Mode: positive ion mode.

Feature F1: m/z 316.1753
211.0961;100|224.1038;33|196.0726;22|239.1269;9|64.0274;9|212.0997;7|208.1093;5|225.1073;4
Formula: undetermined. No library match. It comes off at 252 s.

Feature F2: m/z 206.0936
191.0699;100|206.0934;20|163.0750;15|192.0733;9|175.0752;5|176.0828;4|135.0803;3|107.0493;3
Probably not a sample metabolite as such: calcium adduct ion, CaC6H18N2O3+. Estimated probability 0.66. It comes off at 253 s.

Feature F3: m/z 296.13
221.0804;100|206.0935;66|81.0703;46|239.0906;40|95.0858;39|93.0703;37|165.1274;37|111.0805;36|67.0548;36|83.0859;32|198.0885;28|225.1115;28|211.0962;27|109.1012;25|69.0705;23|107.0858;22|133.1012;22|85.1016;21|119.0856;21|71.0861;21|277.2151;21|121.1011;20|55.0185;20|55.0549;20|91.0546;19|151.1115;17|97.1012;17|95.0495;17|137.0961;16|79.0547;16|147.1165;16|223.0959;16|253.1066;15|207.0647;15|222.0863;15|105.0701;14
Fragments with one fitting formula: 147.1165 C11H15+, 133.1012 C10H13+, 121.1011 C9H13+, 119.0856 C9H11+, 109.1012 C8H13+, 107.0858 C8H11+, 105.0701 C8H9+, 97.1012 C7H13+, 95.0858 C7H11+, 95.0495 C6H7O+, 93.0703 C7H9+, 91.0546 C7H7+, 85.1016 C6H13+, 83.0859 C6H11+, 81.0703 C6H9+, 79.0547 C6H7+, 71.0861 C5H11+, 69.0705 C5H9+, 67.0548 C5H7+, 55.0549 C4H7+, 55.0185 C3H3O+. Often a marker: 91.0546 (benzyl or tropylium); isomers are possible. Formula: undetermined. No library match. It comes off at 254 s.

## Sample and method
Source: Euphorbiaceae
Instrument: Q-Exactive Plus
Study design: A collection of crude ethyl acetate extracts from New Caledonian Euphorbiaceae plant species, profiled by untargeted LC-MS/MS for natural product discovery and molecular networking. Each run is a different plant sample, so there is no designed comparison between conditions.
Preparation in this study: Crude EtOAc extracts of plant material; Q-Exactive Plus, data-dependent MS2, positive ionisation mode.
Extract: ethyl acetate
Method: Q-Exactive Plus, ddMS2, positive mode
Setting: New Caledonia
Material: plant crude extract
Project: New Caledonian Euphorbiaceae part1
Tags: euphorbiaceae, new-caledonia
